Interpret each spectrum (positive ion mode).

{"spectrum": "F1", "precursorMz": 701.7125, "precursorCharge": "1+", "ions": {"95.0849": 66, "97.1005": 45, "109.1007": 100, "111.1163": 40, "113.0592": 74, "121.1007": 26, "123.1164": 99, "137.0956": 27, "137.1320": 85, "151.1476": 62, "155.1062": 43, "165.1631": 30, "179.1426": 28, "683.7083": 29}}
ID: Small ions: 165.1631 C12H21+, 155.1062 C9H15O2+, 151.1476 C11H19+, 137.1320 C10H17+, 137.0956 C9H13O+, 123.1164 C9H15+, 121.1007 C9H13+, 111.1163 C8H15+, 109.1007 C8H13+, 97.1005 C7H13+, 95.0849 C7H11+. No formula scored well. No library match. RT 70.0 min.

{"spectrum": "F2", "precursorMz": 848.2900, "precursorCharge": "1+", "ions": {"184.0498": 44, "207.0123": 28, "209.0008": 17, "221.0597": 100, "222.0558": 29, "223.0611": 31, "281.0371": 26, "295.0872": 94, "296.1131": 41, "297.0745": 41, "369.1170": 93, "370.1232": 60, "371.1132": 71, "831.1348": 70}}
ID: Likely siloxane background ion. A better scan would help confirm this. (p = 0.93). RT 67.4 min.

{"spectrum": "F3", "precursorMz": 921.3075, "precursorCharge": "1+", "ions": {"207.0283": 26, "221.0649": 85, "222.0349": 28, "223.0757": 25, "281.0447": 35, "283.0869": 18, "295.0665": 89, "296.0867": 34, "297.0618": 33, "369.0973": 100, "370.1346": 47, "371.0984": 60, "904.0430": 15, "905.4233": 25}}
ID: Likely siloxane background ion. A better scan would help confirm this. (p = 0.93). RT 68.3 min.

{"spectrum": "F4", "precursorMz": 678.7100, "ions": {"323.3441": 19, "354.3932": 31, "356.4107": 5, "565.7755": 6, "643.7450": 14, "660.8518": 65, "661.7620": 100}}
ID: Likely inorganic or metal-containing ion. (p = 0.80). RT 70.0 min.

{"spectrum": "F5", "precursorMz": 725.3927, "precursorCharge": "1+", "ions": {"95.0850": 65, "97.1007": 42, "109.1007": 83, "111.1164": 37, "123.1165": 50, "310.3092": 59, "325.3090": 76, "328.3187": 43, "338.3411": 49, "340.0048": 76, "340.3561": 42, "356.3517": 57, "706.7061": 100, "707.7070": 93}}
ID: Small ions: 123.1165 C9H15+, 111.1164 C8H15+, 109.1007 C8H13+, 97.1007 C7H13+, 95.0850 C7H11+. No formula scored well. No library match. RT 68.5 min.

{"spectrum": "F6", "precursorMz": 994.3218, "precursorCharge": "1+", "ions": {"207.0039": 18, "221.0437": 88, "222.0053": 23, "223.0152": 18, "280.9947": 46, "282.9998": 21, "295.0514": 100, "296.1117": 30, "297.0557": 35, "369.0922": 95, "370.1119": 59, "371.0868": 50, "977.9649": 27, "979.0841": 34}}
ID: Likely siloxane background ion. A better scan would help confirm this. (p = 0.93). RT 69.2 min.

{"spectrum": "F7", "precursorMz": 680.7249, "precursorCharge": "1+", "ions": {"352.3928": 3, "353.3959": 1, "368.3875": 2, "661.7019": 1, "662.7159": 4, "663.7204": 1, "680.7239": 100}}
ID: Likely inorganic or metal-containing ion. A better scan would help confirm this. (p = 0.78). RT 68.0 min.

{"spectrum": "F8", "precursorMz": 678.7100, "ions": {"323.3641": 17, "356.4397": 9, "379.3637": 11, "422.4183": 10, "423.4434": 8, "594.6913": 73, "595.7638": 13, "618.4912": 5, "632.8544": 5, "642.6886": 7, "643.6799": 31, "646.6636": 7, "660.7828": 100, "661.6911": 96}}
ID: Likely inorganic or metal-containing ion. (p = 0.65). RT 69.0 min.

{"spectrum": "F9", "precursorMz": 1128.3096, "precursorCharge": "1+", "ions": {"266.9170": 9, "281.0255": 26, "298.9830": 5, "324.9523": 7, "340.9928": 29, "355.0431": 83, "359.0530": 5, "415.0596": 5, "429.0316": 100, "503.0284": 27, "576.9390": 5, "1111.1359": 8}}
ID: Likely siloxane background ion. A better scan would help confirm this. (p = 0.93). RT 69.9 min.

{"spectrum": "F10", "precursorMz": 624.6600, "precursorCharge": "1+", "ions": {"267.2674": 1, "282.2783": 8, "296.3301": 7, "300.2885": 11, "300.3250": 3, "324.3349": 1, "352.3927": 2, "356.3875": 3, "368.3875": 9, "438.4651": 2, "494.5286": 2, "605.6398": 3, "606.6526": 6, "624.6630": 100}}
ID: Likely inorganic or metal-containing ion. A better scan would help confirm this. (p = 0.78). RT 67.8 min.

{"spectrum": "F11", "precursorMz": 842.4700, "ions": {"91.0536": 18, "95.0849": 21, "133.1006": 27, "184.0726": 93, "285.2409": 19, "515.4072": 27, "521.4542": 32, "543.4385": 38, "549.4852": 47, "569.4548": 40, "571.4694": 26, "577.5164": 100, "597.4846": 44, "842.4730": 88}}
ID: Small ions: 133.1006 C10H13+, 95.0849 C7H11+, 91.0536 C7H7+. Often a marker: 91.0536 (benzyl or tropylium); isomers are possible. No formula scored well. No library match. RT 69.6 min.

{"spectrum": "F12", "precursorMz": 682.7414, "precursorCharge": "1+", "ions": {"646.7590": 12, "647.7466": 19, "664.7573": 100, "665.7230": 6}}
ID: Likely inorganic or metal-containing ion. (p = 0.65). RT 69.3 min.

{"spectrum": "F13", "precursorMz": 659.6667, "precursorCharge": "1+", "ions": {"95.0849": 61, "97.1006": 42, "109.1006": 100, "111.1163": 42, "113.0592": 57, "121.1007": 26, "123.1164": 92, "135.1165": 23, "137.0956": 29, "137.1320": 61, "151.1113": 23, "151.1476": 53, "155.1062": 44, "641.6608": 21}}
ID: Small ions: 155.1062 C9H15O2+, 151.1476 C11H19+, 151.1113 C10H15O+, 137.1320 C10H17+, 137.0956 C9H13O+, 135.1165 C10H15+, 123.1164 C9H15+, 121.1007 C9H13+, 113.0592 C6H9O2+, 111.1163 C8H15+, 109.1006 C8H13+, 97.1006 C7H13+, 95.0849 C7H11+. No formula scored well. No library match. RT 68.5 min.

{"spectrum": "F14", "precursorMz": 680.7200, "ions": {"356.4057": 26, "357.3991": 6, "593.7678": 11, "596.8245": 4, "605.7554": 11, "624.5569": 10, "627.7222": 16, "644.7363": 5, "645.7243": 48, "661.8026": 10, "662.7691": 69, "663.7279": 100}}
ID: Likely inorganic or metal-containing ion. (p = 0.65). RT 69.3 min.

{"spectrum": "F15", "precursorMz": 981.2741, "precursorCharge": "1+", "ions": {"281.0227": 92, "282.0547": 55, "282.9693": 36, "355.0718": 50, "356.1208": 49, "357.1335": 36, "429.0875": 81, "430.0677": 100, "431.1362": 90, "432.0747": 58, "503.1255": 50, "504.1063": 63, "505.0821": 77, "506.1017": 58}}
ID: Likely siloxane background ion. A better scan would help confirm this. (p = 0.93). RT 68.4 min.

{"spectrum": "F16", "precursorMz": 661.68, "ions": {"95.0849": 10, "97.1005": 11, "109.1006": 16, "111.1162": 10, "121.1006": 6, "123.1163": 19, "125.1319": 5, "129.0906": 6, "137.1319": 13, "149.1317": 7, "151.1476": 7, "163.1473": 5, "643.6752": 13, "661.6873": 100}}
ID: Small ions: 163.1473 C12H19+, 151.1476 C11H19+, 149.1317 C11H17+, 137.1319 C10H17+, 129.0906 C7H13O2+, 125.1319 C9H17+, 123.1163 C9H15+, 121.1006 C9H13+, 111.1162 C8H15+, 109.1006 C8H13+, 97.1005 C7H13+, 95.0849 C7H11+. No formula scored well. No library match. RT 69.1 min.

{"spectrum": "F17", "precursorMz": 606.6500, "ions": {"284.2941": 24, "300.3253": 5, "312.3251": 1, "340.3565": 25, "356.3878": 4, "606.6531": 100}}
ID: No formula scored well. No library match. RT 69.8 min.

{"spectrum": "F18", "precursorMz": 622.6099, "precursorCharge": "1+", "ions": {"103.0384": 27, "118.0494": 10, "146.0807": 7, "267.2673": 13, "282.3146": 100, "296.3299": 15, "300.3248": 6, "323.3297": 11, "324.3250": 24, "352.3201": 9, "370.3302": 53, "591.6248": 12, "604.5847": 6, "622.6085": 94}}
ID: Small ions: 146.0807 C6H12NO3+, 118.0494 C4H8NO3+, 103.0384 C4H7O3+. No formula scored well. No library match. RT 69.9 min.

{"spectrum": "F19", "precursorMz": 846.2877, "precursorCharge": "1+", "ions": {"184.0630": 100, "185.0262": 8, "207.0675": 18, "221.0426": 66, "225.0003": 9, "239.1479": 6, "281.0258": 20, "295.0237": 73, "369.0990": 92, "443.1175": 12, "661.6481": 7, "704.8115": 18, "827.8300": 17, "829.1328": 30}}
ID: Likely siloxane background ion. A better scan would help confirm this. (p = 0.93). RT 67.4 min.

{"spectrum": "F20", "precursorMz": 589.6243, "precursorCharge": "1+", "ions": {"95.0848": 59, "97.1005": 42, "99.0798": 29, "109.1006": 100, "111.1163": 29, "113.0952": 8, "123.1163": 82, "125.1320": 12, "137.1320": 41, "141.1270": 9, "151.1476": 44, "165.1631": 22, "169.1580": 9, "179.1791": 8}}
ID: Small ions: 165.1631 C12H21+, 151.1476 C11H19+, 141.1270 C9H17O+, 137.1320 C10H17+, 125.1320 C9H17+, 123.1163 C9H15+, 111.1163 C8H15+, 109.1006 C8H13+, 97.1005 C7H13+, 95.0848 C7H11+. No formula scored well. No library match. RT 70.0 min.

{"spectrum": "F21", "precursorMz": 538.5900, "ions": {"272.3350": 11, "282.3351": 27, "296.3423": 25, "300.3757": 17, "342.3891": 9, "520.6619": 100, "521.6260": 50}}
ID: Likely inorganic or metal-containing ion. (p = 0.80). RT 67.8 min.

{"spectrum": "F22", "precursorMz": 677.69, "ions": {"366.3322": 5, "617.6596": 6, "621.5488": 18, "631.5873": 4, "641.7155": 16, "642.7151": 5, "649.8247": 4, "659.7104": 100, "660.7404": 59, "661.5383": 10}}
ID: Likely inorganic or metal-containing ion. (p = 0.65). RT 67.8 min.

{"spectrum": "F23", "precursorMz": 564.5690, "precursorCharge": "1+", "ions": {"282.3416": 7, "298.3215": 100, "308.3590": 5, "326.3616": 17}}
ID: No formula scored well. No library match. RT 69.4 min.

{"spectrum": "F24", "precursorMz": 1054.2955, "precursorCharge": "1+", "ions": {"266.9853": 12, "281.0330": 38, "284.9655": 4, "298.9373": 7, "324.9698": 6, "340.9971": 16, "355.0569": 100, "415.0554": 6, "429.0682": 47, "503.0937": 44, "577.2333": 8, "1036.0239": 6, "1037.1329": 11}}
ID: Likely siloxane background ion. A better scan would help confirm this. (p = 0.93). RT 69.2 min.

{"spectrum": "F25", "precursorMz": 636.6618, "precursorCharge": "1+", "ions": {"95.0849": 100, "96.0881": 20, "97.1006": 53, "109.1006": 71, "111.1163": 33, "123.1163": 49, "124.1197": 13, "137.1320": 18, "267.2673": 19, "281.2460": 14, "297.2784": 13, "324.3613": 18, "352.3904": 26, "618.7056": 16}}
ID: Small ions: 137.1320 C10H17+, 123.1163 C9H15+, 111.1163 C8H15+, 109.1006 C8H13+, 97.1006 C7H13+, 95.0849 C7H11+. No formula scored well. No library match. RT 67.6 min.

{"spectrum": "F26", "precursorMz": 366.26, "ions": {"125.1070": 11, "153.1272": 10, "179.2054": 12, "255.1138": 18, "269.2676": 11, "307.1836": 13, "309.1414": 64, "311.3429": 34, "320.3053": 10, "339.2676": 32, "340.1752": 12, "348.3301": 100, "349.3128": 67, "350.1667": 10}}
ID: Small ions: 153.1272 C10H17O+, 125.1070 C7H13N2+. No formula scored well. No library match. RT 69.9 min.

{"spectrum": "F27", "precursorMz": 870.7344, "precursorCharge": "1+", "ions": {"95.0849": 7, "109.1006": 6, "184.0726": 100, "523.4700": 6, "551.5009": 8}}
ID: Small ions: 109.1006 C8H13+, 95.0849 C7H11+. No formula scored well. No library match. RT 69.5 min.

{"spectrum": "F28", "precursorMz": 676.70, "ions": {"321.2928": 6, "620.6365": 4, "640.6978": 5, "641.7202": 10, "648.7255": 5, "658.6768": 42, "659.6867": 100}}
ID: Likely inorganic or metal-containing ion. (p = 0.65). RT 68.7 min.

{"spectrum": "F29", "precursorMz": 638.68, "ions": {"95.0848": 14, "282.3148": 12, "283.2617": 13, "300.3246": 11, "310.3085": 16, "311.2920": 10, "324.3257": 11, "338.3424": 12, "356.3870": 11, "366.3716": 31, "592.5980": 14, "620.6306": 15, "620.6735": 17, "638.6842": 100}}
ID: Small ions: 95.0848 C7H11+. No formula scored well. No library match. RT 67.7 min.

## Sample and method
Organism or sample type: Homo sapiens
MS platform: LTQ Orbitrap Velos
Preparation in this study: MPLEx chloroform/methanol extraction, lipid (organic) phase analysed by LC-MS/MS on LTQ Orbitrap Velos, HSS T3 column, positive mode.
Run details: method: lipidomics, positive mode, HSS T3 column, LTQ Orbitrap Velos; material: primary human microvascular endothelial cells; time: 0 h; treatment: icMERS-CoV infection; extract: MPLEx chloroform phase (lipids)
Project: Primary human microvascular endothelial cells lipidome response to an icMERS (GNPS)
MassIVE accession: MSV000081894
